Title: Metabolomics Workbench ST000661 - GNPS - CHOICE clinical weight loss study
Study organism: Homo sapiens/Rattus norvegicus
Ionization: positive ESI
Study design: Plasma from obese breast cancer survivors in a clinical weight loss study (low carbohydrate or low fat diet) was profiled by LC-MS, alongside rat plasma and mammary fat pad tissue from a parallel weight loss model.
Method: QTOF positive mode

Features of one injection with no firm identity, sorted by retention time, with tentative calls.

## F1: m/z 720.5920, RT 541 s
135.117 2.8, 243.212 3.5, 317.211 5.2 = C20H29O3+, 335.221 12.2 = C20H31O4+, 369.351 100.0 = C27H45+
423.382 5.9 = C27H51O3+, 579.531 12.9 = C37H71O4+, 685.562 3.5, 685.612 13.5, 685.637 3.0
703.566 9.5 = C47H75O4+ loss of NH3, 703.622 2.9, 718.299 3.3, 720.589 57.4 = precursor
[M+NH4]+ of C47H74O4, probably CCCCCC(O)C=CC1C(=O)C=CC1CC=CCCCC(=O)OC1CCC2(C)C(=CCC3C2CCC2(C)C(C(C)CCCC(C)C)CCC32)C1.
Ranked candidates for C47H74O4 [M+NH4]+: CCCCCC(O)C=CC1C(=O)C=CC1CC=CCCCC(=O)OC1CCC2(C)C(=CCC3C2CCC2(C)C(C(C)CCCC(C)C)CCC32)C1: 75%; not listed: 25%

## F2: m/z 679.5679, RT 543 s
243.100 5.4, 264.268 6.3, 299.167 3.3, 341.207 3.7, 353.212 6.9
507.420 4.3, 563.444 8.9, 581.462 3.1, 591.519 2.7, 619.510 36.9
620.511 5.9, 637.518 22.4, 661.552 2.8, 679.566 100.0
Likely inorganic or metal-containing ion.

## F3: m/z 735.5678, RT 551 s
147.118 1.7 = C11H15+, 184.070 2.0, 189.163 1.9 = C14H21+, 215.176 2.2, 367.223 3.5 = C22H32NaO3+
369.347 12.6, 370.355 12.4, 384.373 1.6, 610.258 3.3, 671.588 1.7
672.577 3.3, 717.646 3.1, 733.299 2.7, 735.569 100.0 = precursor
A weak lead: CE 22:6;O, C49H76O3, [M+Na]+. Another ion of the same compound would help confirm this.

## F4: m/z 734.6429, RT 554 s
184.073 10.5, 356.973 2.4, 365.203 2.5, 366.211 4.1, 367.339 6.6
369.352 35.7 = C27H45+, 395.373 1.4, 609.253 0.9, 639.307 1.8, 671.568 4.3
671.585 0.9, 716.636 6.2 = C49H82NO2+ loss of H2O, 732.217 1.9, 734.642 100.0 = precursor
Ion C49H84NO3+, likely [M+NH4]+ of C49H80O3; structure open.
Ranked candidates for C49H80O3 [M+NH4]+: CCCCCc1oc(C=CCCCCCCCCC(=O)OC2CCC3(C)C(=CCC4C3CCC3(C)C(C(C)CCCC(C)C)CCC43)C2)c(C)c1C: 41%; not listed: 59%

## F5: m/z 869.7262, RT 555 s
259.207 0.5, 277.214 4.6, 351.241 0.5, 548.472 0.6, 575.502 9.5 = C37H67O4+
587.467 0.7, 589.483 11.7 = C37H65O5+, 613.479 22.5 = C39H65O5+, 711.566 0.7, 711.579 1.0
745.598 0.5, 809.518 1.2, 866.966 1.3, 869.720 100.0 = precursor
Best ion formula, uncertain: C55H97O7+.

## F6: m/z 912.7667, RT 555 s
277.216 12.1 = C18H29O2+, 285.223 8.3 = C20H29O+, 575.504 56.9 = C37H67O4+, 591.497 30.9 = C37H67O5+, 597.482 16.2
599.506 19.2 = C39H67O4+, 601.519 26.8 = C39H69O4+, 613.483 44.5 = C39H65O5+, 615.497 57.5 = C39H67O5+, 621.486 24.4
639.503 7.0, 877.725 87.6 = C57H97O6+ loss of H2O + NH3, 894.723 13.6, 895.735 100.0 = C57H99O7+ loss of NH3
Best ion formula, uncertain: C57H102NO7+.

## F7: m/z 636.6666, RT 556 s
268.268 2.5, 268.301 22.2 = C18H38N+, 286.310 4.2 = C18H40NO+, 296.329 3.9, 339.287 3.2
368.390 3.3 = C24H50NO+, 618.651 27.2 = C42H84NO+ loss of H2O, 636.665 100.0 = precursor
Tentatively N-[(2S,3R)-3-hydroxyoctadecan-2-yl]tetracosanamide, CCCCCCCCCCCCCCCCCCCCCCCC(=O)NC(C)C(O)CCCCCCCCCCCCCCC or a related isomer (C42H85NO2, [M+H]+).
Ranked candidates for C42H85NO2 [M+H]+: N-[(2S,3R)-3-hydroxyoctadecan-2-yl]tetracosanamide, CCCCCCCCCCCCCCCCCCCCCCCC(=O)NC(C)C(O)CCCCCCCCCCCCCCC: 52%; N-(1-hydroxyoctadecan-2-yl)tetracosanamide, CCCCCCCCCCCCCCCCCCCCCCCC(=O)NC(CO)CCCCCCCCCCCCCCCC: 5%; not listed: 43%

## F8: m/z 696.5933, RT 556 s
147.127 2.4, 161.131 4.9, 275.196 2.8, 293.209 7.6, 311.222 12.0 = C18H31O4+
311.245 2.8, 313.270 3.9, 369.352 100.0 = C27H45+, 369.391 2.5, 581.541 13.5
661.610 14.9, 661.648 3.4, 679.571 5.4 = C45H75O4+ loss of NH3, 696.594 59.9 = precursor
Ion C45H78NO4+, likely [M+NH4]+ of C45H74O4; structure open. Likely class: Steroids and steroid derivatives. This scan alone may not settle the call.

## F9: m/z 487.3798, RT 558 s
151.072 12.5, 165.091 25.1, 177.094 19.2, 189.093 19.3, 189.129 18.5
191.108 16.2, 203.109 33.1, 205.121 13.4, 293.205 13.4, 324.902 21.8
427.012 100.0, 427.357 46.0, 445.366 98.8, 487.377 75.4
Best ion formula, uncertain: C31H51O4+. This scan alone may not settle the call.

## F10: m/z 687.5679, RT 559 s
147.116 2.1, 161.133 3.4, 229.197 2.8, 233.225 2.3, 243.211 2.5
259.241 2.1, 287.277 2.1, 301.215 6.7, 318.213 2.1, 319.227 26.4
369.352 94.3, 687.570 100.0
A weak lead: CE 18:2;O, C45H76O3, [M+Na]+. Another ion of the same compound would help confirm this.

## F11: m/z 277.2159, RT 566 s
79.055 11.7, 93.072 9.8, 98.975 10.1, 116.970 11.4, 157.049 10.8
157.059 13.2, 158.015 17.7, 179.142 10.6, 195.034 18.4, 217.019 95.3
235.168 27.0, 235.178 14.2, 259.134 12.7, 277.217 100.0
Best ion formula, uncertain: C18H29O2+. This spectrum alone may not be enough to confirm it. Much of the strong signal is not assigned to this ion.

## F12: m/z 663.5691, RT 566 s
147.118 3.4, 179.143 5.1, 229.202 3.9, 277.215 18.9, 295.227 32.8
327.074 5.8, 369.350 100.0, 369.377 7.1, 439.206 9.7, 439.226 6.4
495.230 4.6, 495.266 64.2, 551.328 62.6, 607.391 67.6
Ion C45H75O3+, likely [M+H]+ of C45H74O3; structure open.

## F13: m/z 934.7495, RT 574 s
337.274 2.8 = C21H37O3+, 339.287 0.9, 599.501 1.6, 613.483 5.3 = C39H65O5+, 621.489 1.1
623.503 43.5 = C41H67O4+, 625.520 4.4 = C41H69O4+, 637.473 0.9, 647.511 2.2, 849.694 0.9
917.726 10.6 = C59H97O7+ loss of NH3, 931.771 1.4, 934.750 100.0 = precursor
Ion C59H100NO7+, likely [M+NH4]+ of C59H96O7; structure open. Likely class: Glycerolipids.

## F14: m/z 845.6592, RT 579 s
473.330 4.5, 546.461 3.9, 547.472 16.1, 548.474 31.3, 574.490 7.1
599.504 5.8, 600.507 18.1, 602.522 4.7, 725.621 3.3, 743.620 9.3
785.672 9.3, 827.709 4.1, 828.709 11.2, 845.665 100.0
Best ion formula, uncertain: C53H90NaO6+.

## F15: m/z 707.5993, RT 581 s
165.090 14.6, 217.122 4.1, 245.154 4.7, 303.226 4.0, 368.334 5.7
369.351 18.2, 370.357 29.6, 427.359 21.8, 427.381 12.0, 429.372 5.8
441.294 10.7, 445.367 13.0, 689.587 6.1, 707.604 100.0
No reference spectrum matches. Formula: undetermined. Mass differences fit H2O to 689.587.
